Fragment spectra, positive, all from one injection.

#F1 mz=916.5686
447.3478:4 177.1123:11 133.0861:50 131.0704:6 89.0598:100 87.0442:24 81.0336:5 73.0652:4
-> Likely OCCOCCOCCOCCOCCOCCOCCOCCOCCOCCOCCOCCOCCOCCOCCOCCOCCOCCOCCOCCO (C40H82O21, [M+NH4]+). Likely class: Organooxygen compounds. Retention 3.4 min.
Chance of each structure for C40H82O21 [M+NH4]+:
- OCCOCCOCCOCCOCCOCCOCCOCCOCCOCCOCCOCCOCCOCCOCCOCCOCCOCCOCCOCCO (0.76)
- not listed (0.24)
Peak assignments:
- 177.1123 = C8H17O4+ (*CCOCCOCCOCCO)
- 133.0861 = C6H13O3+ (*CCOCCOCCO)
- 131.0704 = C6H11O3+
- 89.0598 = C4H9O2+ (*CCOCCO)
- 87.0442 = C4H7O2+
- 81.0336 = C5H5O+

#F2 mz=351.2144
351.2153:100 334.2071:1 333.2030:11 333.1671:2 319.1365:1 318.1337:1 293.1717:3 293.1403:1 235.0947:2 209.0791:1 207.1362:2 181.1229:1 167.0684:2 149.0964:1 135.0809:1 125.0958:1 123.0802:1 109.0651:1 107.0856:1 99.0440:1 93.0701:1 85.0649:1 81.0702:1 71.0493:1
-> Likely formula C18H32O5 ([M+Na]+, ion C18H32NaO5+). This scan alone may not settle the call. Retention 3.5 min.
Peak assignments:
- 351.2153 = precursor
- 333.2030 = C18H30NaO4+ loss of H2O
- 293.1717 = C15H26NaO4+ loss of C3H6O
- 235.0947 = C11H16NaO4+ loss of C7H16O
- 209.0791 = C9H14NaO4+ loss of C9H18O
- 207.1362 = C11H20NaO2+ loss of C7H12O3
- 181.1229 = C11H17O2+ loss of C7H15NaO3
- 167.0684 = C7H12NaO3+ loss of C11H20O2
- 149.0964 = C10H13O+
- 135.0809 = C9H11O+
- 125.0958 = C8H13O+
- 123.0802 = C8H11O+
- 109.0651 = C7H9O+
- 107.0856 = C8H11+
- 99.0440 = C5H7O2+
- 93.0701 = C7H9+
- 85.0649 = C5H9O+
- 81.0702 = C6H9+
- 71.0493 = C4H7O+

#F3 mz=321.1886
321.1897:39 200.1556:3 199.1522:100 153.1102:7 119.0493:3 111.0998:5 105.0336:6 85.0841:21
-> Formula candidates: C19H29O2S+, score 0.19. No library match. Retention 3.5 min.

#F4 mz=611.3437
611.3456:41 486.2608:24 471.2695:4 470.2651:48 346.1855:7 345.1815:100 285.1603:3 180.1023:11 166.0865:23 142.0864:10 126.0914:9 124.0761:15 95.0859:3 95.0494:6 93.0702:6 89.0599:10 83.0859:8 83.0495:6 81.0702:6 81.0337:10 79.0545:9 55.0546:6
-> Likely formula C33H46N4O7 ([M+H]+, ion C33H47N4O7+). Likely class: Tetrapyrroles and derivatives. Retention 3.5 min.
Chance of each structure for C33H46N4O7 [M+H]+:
- CCC1C(C=C2NC(Cc3[nH]c(CC4NC(=O)C(C(C)O)=C4C)c(C)c3CCC(=O)O)=C(CCC(=O)O)C2C)NC(=O)C1C (0.09)
- CCC1C(CC2=NC(Cc3[nH]c(CC4NC(=O)C(CCO)=C4C)c(C)c3CCC(=O)O)C(CCC(=O)O)=C2C)NC(=O)C1C (in silico) (0.07)
- CCC1=C(C)C(Cc2[nH]c(Cc3[nH]c(CC4NC(=O)C(C)C4CCO)c(C)c3CCC(=O)O)c(CCC(=O)O)c2C)NC1=O (in silico) (0.04)
- not listed (0.80)
Peak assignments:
- 611.3456 = precursor
- 486.2608 = C26H36N3O6+ loss of C7H11NO
- 470.2651 = C26H36N3O5+ loss of C7H11NO2
- 345.1815 = C19H25N2O4+
- 180.1023 = C10H14NO2+
- 166.0865 = C9H12NO2+
- 142.0864 = C7H12NO2+
- 126.0914 = C7H12NO+
- 124.0761 = C7H10NO+
- 95.0494 = C6H7O+
- 93.0702 = C7H9+
- 83.0859 = C6H11+
- 83.0495 = C5H7O+
- 81.0702 = C6H9+
- 81.0337 = C5H5O+
- 79.0545 = C6H7+
- 55.0546 = C4H7+

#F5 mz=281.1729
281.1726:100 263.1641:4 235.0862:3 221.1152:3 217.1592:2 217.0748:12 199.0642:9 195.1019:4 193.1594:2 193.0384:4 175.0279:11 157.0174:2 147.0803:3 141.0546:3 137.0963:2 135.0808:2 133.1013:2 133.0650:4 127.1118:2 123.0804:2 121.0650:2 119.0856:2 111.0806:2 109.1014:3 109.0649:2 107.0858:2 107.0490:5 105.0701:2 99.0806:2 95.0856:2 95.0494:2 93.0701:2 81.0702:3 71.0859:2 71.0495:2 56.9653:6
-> Ion formula probably C14H26NaO4+. This spectrum alone may not be enough to confirm it. Retention 3.5 min.
Peak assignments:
- 281.1726 = precursor
- 221.1152 = C11H18NaO3+ loss of C3H8O
- 193.1594 = C13H21O+ loss of CH5NaO3
- 147.0803 = C10H11O+ loss of C4H15NaO3
- 141.0546 = C7H9O3+ loss of C7H17NaO
- 137.0963 = C9H13O+ loss of C5H13NaO3
- 135.0808 = C9H11O+ loss of C5H15NaO3
- 133.1013 = C10H13+ loss of C4H13NaO4
- 133.0650 = C9H9O+ loss of C5H17NaO3
- 127.1118 = C8H15O+ loss of C6H11NaO3
- 123.0804 = C8H11O+ loss of C6H15NaO3
- 121.0650 = C8H9O+ loss of C6H17NaO3
- 119.0856 = C9H11+ loss of C5H15NaO4
- 111.0806 = C7H11O+ loss of C7H15NaO3
- 109.1014 = C8H13+ loss of C6H13NaO4
- 109.0649 = C7H9O+ loss of C7H17NaO3
- 107.0858 = C8H11+ loss of C6H15NaO4
- 107.0490 = C7H7O+ loss of C7H19NaO3
- 105.0701 = C8H9+ loss of C6H17NaO4
- 99.0806 = C6H11O+ loss of C8H15NaO3
- 95.0856 = C7H11+ loss of C7H15NaO4
- 95.0494 = C6H7O+ loss of C8H19NaO3
- 93.0701 = C7H9+ loss of C7H17NaO4
- 81.0702 = C6H9+
- 71.0859 = C5H11+
- 71.0495 = C4H7O+

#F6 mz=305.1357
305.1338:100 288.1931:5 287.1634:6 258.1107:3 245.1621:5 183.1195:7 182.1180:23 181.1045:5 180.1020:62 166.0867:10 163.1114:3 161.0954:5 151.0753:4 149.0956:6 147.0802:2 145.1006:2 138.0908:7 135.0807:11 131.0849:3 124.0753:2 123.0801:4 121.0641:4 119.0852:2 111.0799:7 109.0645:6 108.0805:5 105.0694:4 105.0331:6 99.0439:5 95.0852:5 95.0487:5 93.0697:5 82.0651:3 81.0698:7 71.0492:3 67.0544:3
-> Low-mass fragments fit 135.0807 C9H11O+, 108.0805 C7H10N+, 105.0694 C8H9+, 95.0852 C7H11+, 93.0697 C7H9+, 81.0698 C6H9+. Formula: undetermined. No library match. Retention 3.5 min.

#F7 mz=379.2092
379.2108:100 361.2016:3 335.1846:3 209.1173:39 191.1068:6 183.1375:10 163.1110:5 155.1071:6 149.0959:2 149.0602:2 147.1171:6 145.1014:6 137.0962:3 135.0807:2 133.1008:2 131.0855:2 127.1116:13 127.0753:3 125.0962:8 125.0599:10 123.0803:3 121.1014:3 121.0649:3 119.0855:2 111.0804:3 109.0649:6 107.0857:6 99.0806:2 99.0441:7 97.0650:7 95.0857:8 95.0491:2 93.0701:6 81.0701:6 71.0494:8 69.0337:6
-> Low-mass fragments fit 155.1071 C9H15O2+, 147.1171 C11H15+, 145.1014 C11H13+, 137.0962 C9H13O+, 135.0807 C9H11O+, 133.1008 C10H13+, 131.0855 C10H11+, 125.0962 C8H13O+, 125.0599 C7H9O2+, 121.1014 C9H13+, 121.0649 C8H9O+, 119.0855 C9H11+, 111.0804 C7H11O+, 109.0649 C7H9O+, 107.0857 C8H11+, 99.0806 C6H11O+, 99.0441 C5H7O2+, 97.0650 C6H9O+, 95.0857 C7H11+, 93.0701 C7H9+, 81.0701 C6H9+, 71.0494 C4H7O+, 69.0337 C4H5O+. Formula: undetermined. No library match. Retention 3.5 min.

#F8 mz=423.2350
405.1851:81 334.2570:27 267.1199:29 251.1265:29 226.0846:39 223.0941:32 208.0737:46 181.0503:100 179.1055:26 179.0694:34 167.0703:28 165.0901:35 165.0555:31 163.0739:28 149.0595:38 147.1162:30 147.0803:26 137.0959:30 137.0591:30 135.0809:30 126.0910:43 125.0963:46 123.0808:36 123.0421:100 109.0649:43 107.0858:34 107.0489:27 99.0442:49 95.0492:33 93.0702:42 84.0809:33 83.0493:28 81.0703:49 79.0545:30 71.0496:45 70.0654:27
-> Low-mass fragments fit 147.1162 C11H15+, 135.0809 C9H11O+, 125.0963 C8H13O+, 123.0808 C8H11O+, 109.0649 C7H9O+, 107.0858 C8H11+, 99.0442 C5H7O2+, 95.0492 C6H7O+, 93.0702 C7H9+, 84.0809 C5H10N+, 83.0493 C5H7O+, 81.0703 C6H9+, 79.0545 C6H7+, 71.0496 C4H7O+, 70.0654 C4H8N+. Possible markers: 84.0809 (lysine or pipecolate immonium), 70.0654 (proline immonium). Formula: undetermined. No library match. Retention 3.5 min.

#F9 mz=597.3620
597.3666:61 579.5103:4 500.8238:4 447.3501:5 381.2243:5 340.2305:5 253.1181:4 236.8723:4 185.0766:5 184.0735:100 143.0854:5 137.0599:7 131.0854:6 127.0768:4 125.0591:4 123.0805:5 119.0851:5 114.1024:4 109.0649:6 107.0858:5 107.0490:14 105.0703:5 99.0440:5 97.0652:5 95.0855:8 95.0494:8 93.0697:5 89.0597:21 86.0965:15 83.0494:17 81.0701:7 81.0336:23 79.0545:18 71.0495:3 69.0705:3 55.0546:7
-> Low-mass fragments fit 131.0854 C10H11+, 123.0805 C8H11O+, 109.0649 C7H9O+, 107.0858 C8H11+, 105.0703 C8H9+, 97.0652 C6H9O+, 95.0855 C7H11+, 95.0494 C6H7O+, 93.0697 C7H9+, 89.0597 C4H9O2+, 86.0965 C5H12N+, 83.0494 C5H7O+, 81.0701 C6H9+, 81.0336 C5H5O+, 79.0545 C6H7+, 55.0546 C4H7+. Possible markers: 89.0597 (polyethylene glycol unit). Formula: undetermined. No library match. Retention 3.6 min.

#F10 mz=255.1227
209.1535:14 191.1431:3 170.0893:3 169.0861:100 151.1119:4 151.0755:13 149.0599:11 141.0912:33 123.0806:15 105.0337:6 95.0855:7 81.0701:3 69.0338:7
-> Likely formula C13H18O5 ([M+H]+, ion C13H19O5+). Retention 3.6 min.
Peak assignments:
- 169.0861 = C9H13O3+ loss of C4H6O2
- 151.1119 = C10H15O+ loss of C3H4O4
- 151.0755 = C9H11O2+ loss of C4H8O3
- 149.0599 = C9H9O2+ loss of C4H10O3
- 141.0912 = C8H13O2+ loss of C5H6O3
- 123.0806 = C8H11O+ loss of C5H8O4
- 105.0337 = C7H5O+ loss of C6H14O4
- 95.0855 = C7H11+ loss of C6H8O5
- 69.0338 = C4H5O+ loss of C9H14O4

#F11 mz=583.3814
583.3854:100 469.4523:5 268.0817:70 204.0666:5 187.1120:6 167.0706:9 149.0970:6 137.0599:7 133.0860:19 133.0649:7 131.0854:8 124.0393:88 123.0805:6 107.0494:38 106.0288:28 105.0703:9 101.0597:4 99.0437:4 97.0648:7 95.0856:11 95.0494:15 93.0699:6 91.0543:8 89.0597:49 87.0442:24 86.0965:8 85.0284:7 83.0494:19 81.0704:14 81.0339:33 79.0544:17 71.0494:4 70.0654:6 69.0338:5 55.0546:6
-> Low-mass fragments fit 149.0970 C10H13O+, 133.0860 C6H13O3+, 131.0854 C10H11+, 124.0393 C6H6NO2+, 123.0805 C8H11O+, 107.0494 C7H7O+, 105.0703 C8H9+, 95.0856 C7H11+, 95.0494 C6H7O+, 93.0699 C7H9+, 91.0543 C7H7+, 89.0597 C4H9O2+, 87.0442 C4H7O2+, 86.0965 C5H12N+, 85.0284 C4H5O2+, 83.0494 C5H7O+, 81.0704 C6H9+, 81.0339 C5H5O+, 79.0544 C6H7+, 70.0654 C4H8N+, 69.0338 C4H5O+, 55.0546 C4H7+. Possible markers: 133.0860 (polyethylene glycol unit), 89.0597 (polyethylene glycol unit). Formula: undetermined. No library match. Retention 3.6 min.

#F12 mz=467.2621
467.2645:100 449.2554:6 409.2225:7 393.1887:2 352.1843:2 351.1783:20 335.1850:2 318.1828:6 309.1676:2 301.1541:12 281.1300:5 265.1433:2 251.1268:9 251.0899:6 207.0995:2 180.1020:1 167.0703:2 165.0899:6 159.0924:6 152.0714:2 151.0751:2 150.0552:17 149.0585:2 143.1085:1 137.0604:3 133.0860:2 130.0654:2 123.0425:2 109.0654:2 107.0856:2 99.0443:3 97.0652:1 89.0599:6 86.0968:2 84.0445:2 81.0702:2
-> Ion formula probably C23H40NaO8+. This scan alone may not settle the call. Retention 3.6 min.

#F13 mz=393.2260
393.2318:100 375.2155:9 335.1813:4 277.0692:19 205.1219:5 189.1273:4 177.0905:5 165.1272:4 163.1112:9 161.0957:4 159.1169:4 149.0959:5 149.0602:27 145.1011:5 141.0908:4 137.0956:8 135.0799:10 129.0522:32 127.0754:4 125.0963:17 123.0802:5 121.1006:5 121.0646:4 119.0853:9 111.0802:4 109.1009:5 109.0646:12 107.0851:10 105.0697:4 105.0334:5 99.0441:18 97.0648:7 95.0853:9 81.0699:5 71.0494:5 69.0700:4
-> Ion formula probably C20H34NaO6+. This scan alone may not settle the call. Retention 3.6 min.
Peak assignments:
- 375.2155 = C20H32NaO5+ loss of H2O
- 205.1219 = C13H17O2+ loss of C7H17NaO4
- 189.1273 = C13H17O+
- 177.0905 = C11H13O2+
- 165.1272 = C11H17O+
- 163.1112 = C11H15O+
- 161.0957 = C11H13O+
- 159.1169 = C12H15+
- 149.0959 = C10H13O+
- 149.0602 = C9H9O2+
- 145.1011 = C11H13+
- 141.0908 = C8H13O2+
- 137.0956 = C9H13O+
- 135.0799 = C9H11O+
- 129.0522 = C4H10NaO3+
- 127.0754 = C7H11O2+
- 125.0963 = C8H13O+
- 123.0802 = C8H11O+
- 121.1006 = C9H13+
- 121.0646 = C8H9O+
- 119.0853 = C9H11+
- 111.0802 = C7H11O+
- 109.1009 = C8H13+
- 109.0646 = C7H9O+
- 107.0851 = C8H11+
- 105.0697 = C8H9+
- 105.0334 = C7H5O+
- 99.0441 = C5H7O2+
- 97.0648 = C6H9O+
- 95.0853 = C7H11+
- 81.0699 = C6H9+
- 71.0494 = C4H7O+
- 69.0700 = C5H9+

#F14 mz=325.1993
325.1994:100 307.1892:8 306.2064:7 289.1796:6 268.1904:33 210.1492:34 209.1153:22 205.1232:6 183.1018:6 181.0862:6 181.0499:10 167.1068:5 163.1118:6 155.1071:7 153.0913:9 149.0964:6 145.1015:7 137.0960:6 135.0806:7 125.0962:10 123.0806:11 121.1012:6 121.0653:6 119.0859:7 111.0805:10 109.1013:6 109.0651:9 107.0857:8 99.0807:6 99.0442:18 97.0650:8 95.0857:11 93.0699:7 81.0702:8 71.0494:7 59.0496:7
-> Ion formula probably C18H29O5+. This scan alone may not settle the call. Retention 3.6 min.
Peak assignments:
- 325.1994 = precursor
- 307.1892 = C18H27O4+ loss of H2O
- 289.1796 = C18H25O3+ loss of 2 H2O
- 205.1232 = C13H17O2+ loss of C5H12O3
- 183.1018 = C10H15O3+ loss of C8H14O2
- 181.0862 = C10H13O3+ loss of C8H16O2
- 181.0499 = C9H9O4+ loss of C9H20O
- 167.1068 = C10H15O2+ loss of C8H14O3
- 163.1118 = C11H15O+ loss of C7H14O4
- 155.1071 = C9H15O2+ loss of C9H14O3
- 153.0913 = C9H13O2+ loss of C9H16O3
- 149.0964 = C10H13O+ loss of C8H16O4
- 145.1015 = C11H13+ loss of C7H16O5
- 137.0960 = C9H13O+ loss of C9H16O4
- 135.0806 = C9H11O+ loss of C9H18O4
- 125.0962 = C8H13O+
- 123.0806 = C8H11O+
- 121.1012 = C9H13+
- 121.0653 = C8H9O+
- 119.0859 = C9H11+
- 111.0805 = C7H11O+
- 109.1013 = C8H13+
- 109.0651 = C7H9O+
- 107.0857 = C8H11+
- 99.0807 = C6H11O+
- 99.0442 = C5H7O2+
- 97.0650 = C6H9O+
- 95.0857 = C7H11+
- 93.0699 = C7H9+
- 81.0702 = C6H9+
- 71.0494 = C4H7O+
- 59.0496 = C3H7O+

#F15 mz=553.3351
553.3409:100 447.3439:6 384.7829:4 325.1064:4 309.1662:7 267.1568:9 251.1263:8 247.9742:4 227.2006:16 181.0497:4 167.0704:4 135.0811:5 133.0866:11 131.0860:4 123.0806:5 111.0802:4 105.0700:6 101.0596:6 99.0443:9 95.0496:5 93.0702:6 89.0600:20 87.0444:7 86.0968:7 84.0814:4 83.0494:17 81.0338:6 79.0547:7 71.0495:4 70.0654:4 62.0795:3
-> Low-mass fragments fit 135.0811 C9H11O+, 133.0866 C6H13O3+, 131.0860 C10H11+, 123.0806 C8H11O+, 105.0700 C8H9+, 99.0443 C5H7O2+, 95.0496 C6H7O+, 93.0702 C7H9+, 89.0600 C4H9O2+, 87.0444 C4H7O2+, 86.0968 C5H12N+, 84.0814 C5H10N+, 83.0494 C5H7O+, 81.0338 C5H5O+, 79.0547 C6H7+, 71.0495 C4H7O+, 70.0654 C4H8N+. Possible markers: 133.0866 (polyethylene glycol unit), 89.0600 (polyethylene glycol unit), 86.0968 (leucine or isoleucine immonium). Formula: undetermined. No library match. Retention 3.7 min.

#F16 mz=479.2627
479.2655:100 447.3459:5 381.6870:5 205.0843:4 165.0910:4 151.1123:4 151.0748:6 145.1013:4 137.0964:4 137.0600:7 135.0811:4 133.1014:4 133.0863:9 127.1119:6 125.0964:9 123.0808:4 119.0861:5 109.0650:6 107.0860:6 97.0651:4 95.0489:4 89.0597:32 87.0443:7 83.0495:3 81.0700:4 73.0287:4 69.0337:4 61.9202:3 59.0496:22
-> Formula candidates: C26H39O8+, score 0.65. If right, neutral C26H38O8, [M+H]+. Assuming C26H39O8+: fragment formulas: 165.0910 C10H13O2+, 151.1123 C10H15O+, 151.0748 C9H11O2+, 145.1013 C11H13+, 137.0964 C9H13O+, 137.0600 C8H9O2+, 135.0811 C9H11O+, 133.1014 C10H13+, 133.0863 C6H13O3+, 127.1119 C8H15O+, 125.0964 C8H13O+, 123.0808 C8H11O+, 119.0861 C9H11+, 109.0650 C7H9O+, 107.0860 C8H11+, 97.0651 C6H9O+, 95.0489 C6H7O+, 89.0597 C4H9O2+, 87.0443 C4H7O2+, 83.0495 C5H7O+, 81.0700 C6H9+, 73.0287 C3H5O2+, 69.0337 C4H5O+, 59.0496 C3H7O+. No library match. Retention 3.7 min.

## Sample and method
Organism or sample type: Homo sapiens
Mass spectrometer: Q Exactive
Study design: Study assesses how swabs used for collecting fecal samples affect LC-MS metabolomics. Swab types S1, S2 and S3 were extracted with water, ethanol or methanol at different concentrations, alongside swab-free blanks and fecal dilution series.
Preparation in this study: Swabs extracted with 100% water, 50% or 90% ethanol, or 50% or 90% methanol; C18 reversed-phase UHPLC, Q Exactive, positive mode LC-MS/MS.
Extract: 50% methanol
Method: C18 RP-UHPLC Q Exactive positive
Swab type: S2
Material: feces
Data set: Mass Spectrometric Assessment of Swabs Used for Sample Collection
Keywords: Swab, metabolomics, GNPS, feces
